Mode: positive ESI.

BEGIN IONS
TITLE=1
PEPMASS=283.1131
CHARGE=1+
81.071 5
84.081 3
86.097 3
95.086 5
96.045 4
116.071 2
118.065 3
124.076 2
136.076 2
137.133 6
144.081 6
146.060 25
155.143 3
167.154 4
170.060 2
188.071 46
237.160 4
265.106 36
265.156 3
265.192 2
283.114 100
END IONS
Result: Small ions: 144.081 C10H10N+, 137.133 C10H17+, 118.065 C8H8N+, 96.045 C5H6NO+, 95.086 C7H11+, 86.097 C5H12N+, 84.081 C5H10N+, 81.071 C6H9+. No formula scored well. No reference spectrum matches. Eluted at 199 s.

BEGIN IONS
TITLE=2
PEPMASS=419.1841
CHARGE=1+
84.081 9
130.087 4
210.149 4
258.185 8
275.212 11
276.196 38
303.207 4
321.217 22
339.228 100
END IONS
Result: Neutral losses: SO3 to 339.228. Small ions: 84.081 C5H10N+. Candidate ion formulas, none certain: C18H31N2O7S+ 0.26. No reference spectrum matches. Eluted at 207 s.

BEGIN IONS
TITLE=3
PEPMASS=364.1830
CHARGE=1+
98.022 4 C2H5NNaO2+
195.074 85 C7H12N2NaO3+ loss of C9H15NO2
237.121 39 C10H18N2NaO3+ loss of C6H9NO2
334.174 100 C15H25N3NaO4+ loss of CH2O
364.184 87 C16H27N3NaO5+ (precursor)
END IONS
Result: Tentative composition C16H27N3NaO5+. Eluted at 206 s.

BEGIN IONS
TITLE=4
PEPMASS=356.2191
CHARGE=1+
84.081 1
86.097 2 C5H12N+
95.061 8 C5H7N2+
110.072 28 C5H8N3+
112.087 2 C5H10N3+
116.071 1
127.033 2
134.071 1
136.087 2 C7H10N3+
152.082 12 C7H10N3O+
154.098 3 C7H12N3O+
156.077 9 C6H10N3O2+
180.077 3 C8H10N3O2+ loss of C9H20O3
198.087 8 C8H12N3O3+ loss of C9H18O2
253.137 12
253.191 5 C14H25N2O2+ loss of C3H5NO3
268.202 35 C14H26N3O2+ loss of C3H4O3
270.217 1
294.217 2 C16H28N3O2+ loss of CH2O3
310.213 19 C16H28N3O3+ loss of CH2O2
312.208 5
314.207 20 C15H28N3O4+ loss of C2H2O
338.207 5 C17H28N3O4+ loss of H2O
356.218 100 C17H30N3O5+ (precursor)
END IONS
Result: Tentative composition C17H30N3O5+. Eluted at 197 s.
Possible structures for C17H29N3O5 [M+H]+ (probability): N(alpha)-acetyl-N(tele)-(1,4-dihydroxynonan-3-yl)-histidine, CCCCCC(O)C(CCO)n1cnc(CC(NC(C)=O)C(=O)O)c1: 41%; something else: 59%

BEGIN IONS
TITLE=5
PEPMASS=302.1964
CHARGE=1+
84.081 3 C5H10N+
86.061 11 C4H8NO+
86.097 5 C5H12N+
87.045 11 C4H7O2+
93.070 2 C7H9+
95.086 3 C7H11+
98.061 6 C5H8NO+
107.050 3 C7H7O+ loss of C8H21NO4
112.076 5 C6H10NO+ loss of C9H18O4
116.071 3 C5H10NO2+ loss of C10H18O3
126.055 2 C6H8NO2+ loss of C9H20O3
130.087 3 C6H12NO2+ loss of C9H16O3
130.123 4 C7H16NO+ loss of C8H12O4
135.117 4 C10H15+ loss of C5H13NO5
138.092 2 C8H12NO+ loss of C7H16O4
140.071 3 C7H10NO2+ loss of C8H18O3
142.086 2 C7H12NO2+ loss of C8H16O3
145.101 3 C11H13+ loss of C4H15NO5
153.128 3 C10H17O+ loss of C5H11NO4
159.092 4
163.112 18 C11H15O+ loss of C4H13NO4
180.138 4 C11H18NO+ loss of C4H10O4
198.149 6 C11H20NO2+ loss of C4H8O3
211.145 3
216.160 4 C11H22NO3+ loss of C4H6O2
230.155 2 C15H20NO+ loss of H8O4
238.180 3 C14H24NO2+ loss of CH2O2 + H2O
240.196 2 C14H26NO2+ loss of CH2O3
248.165 4 C15H22NO2+ loss of 3 H2O
266.175 11 C15H24NO3+ loss of 2 H2O
266.211 9
284.113 3
284.186 14 C15H26NO4+ loss of H2O
284.222 20
285.123 2
302.196 100 C15H28NO5+ (precursor)
END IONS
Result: C15H28NO5+; most likely C15H27NO5 as [M+H]+. No structure assigned. Eluted at 205 s.

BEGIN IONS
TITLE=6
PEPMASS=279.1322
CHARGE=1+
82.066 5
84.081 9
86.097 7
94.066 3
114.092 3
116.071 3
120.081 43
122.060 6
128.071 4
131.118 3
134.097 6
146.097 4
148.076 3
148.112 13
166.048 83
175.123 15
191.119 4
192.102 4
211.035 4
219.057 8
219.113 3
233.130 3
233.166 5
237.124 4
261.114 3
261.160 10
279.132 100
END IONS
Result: Small ions: 148.112 C10H14N+, 134.097 C9H12N+, 122.060 C7H8NO+, 120.081 C8H10N+, 86.097 C5H12N+, 84.081 C5H10N+, 82.066 C5H8N+. Commonly read as 120.081 (phenylalanine immonium), though other structures fit. No formula scored well. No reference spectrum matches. Eluted at 208 s.

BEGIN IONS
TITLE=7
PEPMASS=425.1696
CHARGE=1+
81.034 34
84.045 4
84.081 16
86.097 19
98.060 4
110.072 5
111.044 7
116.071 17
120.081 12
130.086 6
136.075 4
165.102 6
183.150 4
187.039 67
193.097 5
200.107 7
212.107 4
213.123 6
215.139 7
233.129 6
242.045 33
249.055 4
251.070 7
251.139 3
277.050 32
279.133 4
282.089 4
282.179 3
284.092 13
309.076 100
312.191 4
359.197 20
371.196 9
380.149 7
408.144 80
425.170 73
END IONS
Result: Neutral losses: NH3 to 408.144. Small ions: 130.086 C6H12NO2+, 120.081 C8H10N+, 116.071 C5H10NO2+, 111.044 C6H7O2+, 86.097 C5H12N+, 84.081 C5H10N+, 81.034 C5H5O+. Commonly read as 86.097 (leucine or isoleucine immonium), 84.081 (lysine or pipecolate immonium), though other structures fit. Candidate ion formulas, none certain: C23H25N2O6+ 0.47; C15H29N4O8S+ 0.32. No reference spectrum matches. Eluted at 209 s.

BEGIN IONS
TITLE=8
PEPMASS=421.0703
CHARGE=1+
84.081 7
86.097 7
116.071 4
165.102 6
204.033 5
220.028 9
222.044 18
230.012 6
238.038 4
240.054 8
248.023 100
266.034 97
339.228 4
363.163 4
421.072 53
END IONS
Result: Candidate ion formulas, none certain: C18H17N2O8S+ 0.60. Top candidate: [M+H]+ of C18H16N2O8S. If C18H17N2O8S+: assigned ions: 266.034 C8H12NO7S+, 248.023 C8H10NO6S+, 230.012 C8H8NO5S+, 220.028 C7H10NO5S+, 204.033 C7H10NO4S+, 116.071 C5H10NO2+, 84.081 C5H10N+. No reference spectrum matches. Eluted at 205 s.

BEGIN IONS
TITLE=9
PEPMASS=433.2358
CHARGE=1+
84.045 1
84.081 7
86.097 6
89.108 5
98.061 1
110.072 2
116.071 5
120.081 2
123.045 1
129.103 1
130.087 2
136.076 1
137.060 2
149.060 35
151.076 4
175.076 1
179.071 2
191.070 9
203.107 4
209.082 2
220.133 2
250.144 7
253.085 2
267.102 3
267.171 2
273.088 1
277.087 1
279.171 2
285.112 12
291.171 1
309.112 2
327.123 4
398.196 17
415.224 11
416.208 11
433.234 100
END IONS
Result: Small ions: 130.087 C6H12NO2+, 116.071 C5H10NO2+, 89.108 C4H13N2+, 86.097 C5H12N+, 84.081 C5H10N+. Commonly read as 86.097 (leucine or isoleucine immonium), 84.081 (lysine or pipecolate immonium), though other structures fit. Candidate ion formulas, none certain: C23H33N2O6+ 0.40. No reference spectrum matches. Eluted at 196 s.

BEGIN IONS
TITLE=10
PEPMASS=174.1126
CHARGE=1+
86.097 100 C5H12N+ loss of C3H4O3
128.107 25 C7H14NO+ loss of CH2O2
132.102 32 C6H14NO2+ loss of C2H2O
END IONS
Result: [M+H]+ of C8H15NO3; a weak lead is N-acetyl-l-leucine, CC(=O)NC(CC(C)C)C(=O)O or something close to it. Eluted at 199 s.
Possible structures for C8H15NO3 [M+H]+ (probability): N-acetyl-l-leucine, CC(=O)NC(CC(C)C)C(=O)O: 63%; N-Acetyl-allo-isoleucine, CCC(C)C(NC(C)=O)C(=O)O: 6%; N-acetyl-d-norleucine, CCCCC(NC(C)=O)C(=O)O: 6%; something else: 25%

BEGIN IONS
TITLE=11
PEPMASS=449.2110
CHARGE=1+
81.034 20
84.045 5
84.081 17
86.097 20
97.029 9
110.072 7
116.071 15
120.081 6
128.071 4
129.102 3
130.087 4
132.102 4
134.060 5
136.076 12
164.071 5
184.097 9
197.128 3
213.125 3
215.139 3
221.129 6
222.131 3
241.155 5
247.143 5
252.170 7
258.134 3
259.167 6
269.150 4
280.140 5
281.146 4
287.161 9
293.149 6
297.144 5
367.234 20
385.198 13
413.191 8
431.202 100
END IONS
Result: Neutral losses: H2O to 431.202. Small ions: 136.076 C8H10NO+, 120.081 C8H10N+, 116.071 C5H10NO2+, 97.029 C5H5O2+, 86.097 C5H12N+, 84.081 C5H10N+, 81.034 C5H5O+. Commonly read as 86.097 (leucine or isoleucine immonium), 84.081 (lysine or pipecolate immonium), though other structures fit. No formula scored well. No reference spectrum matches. Eluted at 209 s.

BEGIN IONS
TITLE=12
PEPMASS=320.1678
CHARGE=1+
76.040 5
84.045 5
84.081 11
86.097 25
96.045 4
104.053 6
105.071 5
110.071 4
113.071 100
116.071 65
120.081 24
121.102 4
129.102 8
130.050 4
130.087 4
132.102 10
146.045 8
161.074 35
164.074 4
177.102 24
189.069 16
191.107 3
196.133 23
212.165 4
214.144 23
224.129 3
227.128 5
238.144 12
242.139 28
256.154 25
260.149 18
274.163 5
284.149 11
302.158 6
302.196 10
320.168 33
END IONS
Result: Small ions: 132.102 C6H14NO2+, 129.102 C6H13N2O+, 120.081 C8H10N+, 116.071 C5H10NO2+, 113.071 C5H9N2O+, 86.097 C5H12N+, 84.081 C5H10N+. Commonly read as 120.081 (phenylalanine immonium), 86.097 (leucine or isoleucine immonium), though other structures fit. No formula scored well. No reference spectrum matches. Eluted at 199 s.

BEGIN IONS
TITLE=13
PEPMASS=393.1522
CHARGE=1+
204.088 8
216.088 100
230.104 9
240.088 38
246.098 7
258.099 4
268.083 8
272.114 7
300.109 94 C14H14N5O3+ loss of C2H7NO3
333.130 4
343.115 4
361.125 7 C15H17N6O5+ loss of CH4O
375.140 5 C16H19N6O5+ loss of H2O
393.152 31 C16H21N6O6+ (precursor)
END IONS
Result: [M+H]+ of C16H20N6O6; best candidate, uncertain: COC(=O)NC(C(=O)OC)C(O)Cc1c(C)nc2n(C)c3nc[nH]c3c(=O)n12. Eluted at 199 s.
Possible structures for C16H20N6O6 [M+H]+ (probability): COC(=O)NC(C(=O)OC)C(O)Cc1c(C)nc2n(C)c3nc[nH]c3c(=O)n12: 67%; COC(=O)NC(CC(O)c1c(C)nc2n(C)c3nc[nH]c3c(=O)n12)C(=O)OC (in silico): 3%; something else: 30%

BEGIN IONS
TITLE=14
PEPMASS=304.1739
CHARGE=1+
84.082 3
86.097 5 C5H12N+
98.061 3
116.071 13 C5H10NO2+ loss of C9H16O4
118.050 100 C4H8NO3+ loss of C10H18O3
120.081 6 C8H10N+ loss of C6H16O6
130.065 12 C9H8N+ loss of C5H18O6
132.081 17 C9H10N+ loss of C5H16O6
144.081 23 C10H10N+ loss of C4H16O6
146.060 5 C9H8NO+ loss of C5H18O5
159.092 55
170.060 14
188.071 49 C11H10NO2+ loss of C3H16O4
205.097 31
240.159 4 C13H22NO3+ loss of CH2O2 + H2O
258.171 7 C13H24NO4+ loss of CH2O2
259.144 4
263.139 3
286.164 5 C14H24NO5+ loss of H2O
287.139 37
304.173 30 C14H26NO6+ (precursor)
END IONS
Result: Tentative composition C14H26NO6+. A better scan would help confirm this. Eluted at 197 s.

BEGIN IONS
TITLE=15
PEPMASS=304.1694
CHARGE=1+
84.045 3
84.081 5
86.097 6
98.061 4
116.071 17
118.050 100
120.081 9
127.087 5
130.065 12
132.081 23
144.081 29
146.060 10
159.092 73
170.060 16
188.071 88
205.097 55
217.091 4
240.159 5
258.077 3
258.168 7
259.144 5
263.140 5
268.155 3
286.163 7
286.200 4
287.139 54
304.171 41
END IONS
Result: Small ions: 144.081 C10H10N+, 132.081 C9H10N+, 130.065 C9H8N+, 120.081 C8H10N+, 118.050 C4H8NO3+, 116.071 C5H10NO2+, 86.097 C5H12N+. No formula scored well. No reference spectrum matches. Eluted at 197 s.

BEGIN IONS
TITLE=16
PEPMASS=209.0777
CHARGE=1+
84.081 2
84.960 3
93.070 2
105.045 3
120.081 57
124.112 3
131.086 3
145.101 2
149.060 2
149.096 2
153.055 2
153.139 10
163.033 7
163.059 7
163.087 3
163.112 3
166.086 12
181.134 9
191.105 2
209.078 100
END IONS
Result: No formula scored well. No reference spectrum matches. Eluted at 203 s.

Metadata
Sample origin: Mus musculus
MS platform: Q Exactive
Study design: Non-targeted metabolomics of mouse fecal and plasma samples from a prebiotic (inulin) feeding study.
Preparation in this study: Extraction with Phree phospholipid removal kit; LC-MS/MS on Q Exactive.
Material: feces
Treatment: inulin prebiotic
Extract: Phree phospholipid removal kit
Data set: Plasma and Fecal Samples
Keywords: metabolomics, plasma
